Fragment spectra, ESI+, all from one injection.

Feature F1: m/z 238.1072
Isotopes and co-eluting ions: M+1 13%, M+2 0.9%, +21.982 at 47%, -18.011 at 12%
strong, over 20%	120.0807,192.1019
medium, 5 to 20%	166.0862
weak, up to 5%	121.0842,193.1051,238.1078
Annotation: Tentatively N-lactoyl-phenylalanine, CC(O)C(=O)NC(Cc1ccccc1)C(=O)O (C12H15NO4, [M+H]+). Likely class: Carboxylic acids and derivatives. Retention 2.9 min. Energy setting: 30.
Peaks: 238.1078 precursor; 192.1019 C11H14NO2+; 166.0862 C9H12NO2+; 120.0807 C8H10N+
Candidates for C12H15NO4 [M+H]+, with the chance of each: N-lactoyl-phenylalanine, CC(O)C(=O)NC(Cc1ccccc1)C(=O)O, p=0.61; 3-hydroxypropionyl phenylalanine, O=C(CCO)NC(Cc1ccccc1)C(=O)O, p=0.07; not listed, p=0.32

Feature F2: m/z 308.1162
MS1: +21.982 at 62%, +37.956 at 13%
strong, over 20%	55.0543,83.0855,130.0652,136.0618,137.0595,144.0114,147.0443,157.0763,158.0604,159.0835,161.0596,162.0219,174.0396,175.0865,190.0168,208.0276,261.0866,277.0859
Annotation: Small ions: 174.0396 C6H8NO5+, 157.0763 C10H9N2+, 136.0618 C5H6N5+, 130.0652 C9H8N+, 83.0855 C6H11+, 55.0543 C4H7+. Often a marker: 136.0618 (protonated adenine), 130.0652 (indole methylene); isomers are possible. No confident formula. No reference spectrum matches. Retention 2.9 min. Energy setting: 30.

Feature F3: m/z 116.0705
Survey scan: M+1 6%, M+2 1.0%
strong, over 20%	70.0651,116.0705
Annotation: Tentatively Proline, O=C(O)C1CCCN1 (C5H9NO2, [M+H]+). Likely class: Carboxylic acids and derivatives. Retention 2.9 min. Energy setting: 30.
Peaks: 116.0705 precursor; 70.0651 C4H8N+
Candidates for C5H9NO2 [M+H]+, with the chance of each: Proline, O=C(O)C1CCCN1, p=0.54; not listed, p=0.46

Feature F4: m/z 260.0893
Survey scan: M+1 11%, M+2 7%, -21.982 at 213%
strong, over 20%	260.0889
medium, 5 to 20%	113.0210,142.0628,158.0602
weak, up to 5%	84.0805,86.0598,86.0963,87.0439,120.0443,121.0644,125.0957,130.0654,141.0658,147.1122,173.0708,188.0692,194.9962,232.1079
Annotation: Tentatively N-lactoyl-phenylalanine, CC(O)C(=O)NC(Cc1ccccc1)C(=O)O (C12H15NO4, [M+Na]+). Likely class: Carboxylic acids and derivatives. This ion alone may not settle the call. Retention 2.9 min. Energy setting: 30.
Peaks: 260.0889 precursor; 188.0692 C9H11NNaO2+; 158.0602 C10H8NO+; 142.0628 C8H9NNa+; 130.0654 C9H8N+; 125.0957 C8H13O+; 121.0644 C8H9O+; 120.0443 C7H6NO+; 113.0210 C3H6NaO3+; 87.0439 C4H7O2+; 86.0963 C5H12N+; 86.0598 C4H8NO+; 84.0805 C5H10N+

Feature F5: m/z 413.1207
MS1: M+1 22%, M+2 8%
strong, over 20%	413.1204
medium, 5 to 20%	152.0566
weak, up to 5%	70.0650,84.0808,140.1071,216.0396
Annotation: Small ions: 140.1071 C8H14NO+, 84.0808 C5H10N+, 70.0650 C4H8N+. No confident formula. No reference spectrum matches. Retention 2.9 min. Energy setting: 30.

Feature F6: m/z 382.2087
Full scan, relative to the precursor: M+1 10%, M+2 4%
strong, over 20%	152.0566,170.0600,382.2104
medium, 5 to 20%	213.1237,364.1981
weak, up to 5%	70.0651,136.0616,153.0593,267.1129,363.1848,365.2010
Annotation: Mass differences fit H2O to 364.1981. No confident formula. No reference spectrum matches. Retention 2.9 min. Energy setting: 30.

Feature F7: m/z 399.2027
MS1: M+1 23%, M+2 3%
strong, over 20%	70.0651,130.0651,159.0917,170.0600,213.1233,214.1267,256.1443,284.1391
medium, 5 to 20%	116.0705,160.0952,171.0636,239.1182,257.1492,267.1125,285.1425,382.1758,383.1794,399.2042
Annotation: [M+H]+ of C21H26N4O4; probably NC(Cc1c[nH]c2ccccc12)C(=O)N1CCCC1C(=O)N1CCCC1C(=O)O or a near isomer. Likely class: Polypeptides. Retention 2.9 min. Energy setting: 30.
Peaks: 399.2042 precursor; 382.1758 C21H24N3O4+; 284.1391 C16H18N3O2+; 267.1125 C16H15N2O2+; 256.1443 C15H18N3O+; 239.1182 C15H15N2O+; 213.1233 C10H17N2O3+; 170.0600 C11H8NO+; 159.0917 C10H11N2+; 130.0651 C9H8N+; 116.0705 C5H10NO2+; 70.0651 C4H8N+
Candidates for C21H26N4O4 [M+H]+, with the chance of each: NC(Cc1c[nH]c2ccccc12)C(=O)N1CCCC1C(=O)N1CCCC1C(=O)O, p=0.75; not listed, p=0.25

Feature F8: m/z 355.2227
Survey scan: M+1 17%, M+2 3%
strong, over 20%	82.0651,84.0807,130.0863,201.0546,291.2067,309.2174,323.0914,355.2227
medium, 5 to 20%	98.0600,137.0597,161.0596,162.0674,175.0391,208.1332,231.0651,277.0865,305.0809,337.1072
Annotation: Best ion formula, uncertain: C18H31N2O5+. Retention 2.9 min. Energy setting: 30.
Peaks: 355.2227 precursor; 309.2174 C17H29N2O3+; 291.2067 C17H27N2O2+; 208.1332 C12H18NO2+; 175.0391 C10H7O3+; 162.0674 C10H10O2+•; 161.0596 C10H9O2+; 137.0597 C8H9O2+; 130.0863 C6H12NO2+; 98.0600 C5H8NO+; 84.0807 C5H10N+; 82.0651 C5H8N+
Candidates for C18H30N2O5 [M+H]+, with the chance of each: NC(CCCCN=C1CCC(=O)C1CCCCCCC(=O)O)C(=O)O (in silico), p=0.10; not listed, p=0.90

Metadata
Species: Medicago sativa (alfalfa silage)
Instrument: Thermo Orbitrap Exploris 120
Sample: material: alfalfa silage; method: positive mode; treatment: no inoculation (water spray control); chromatography: Reversed phase; Phenomenex Kinetex HILIC (50 x 2.1 mm, 2.6 μm); factor: No inoculation; sample source: CK Silage
Study: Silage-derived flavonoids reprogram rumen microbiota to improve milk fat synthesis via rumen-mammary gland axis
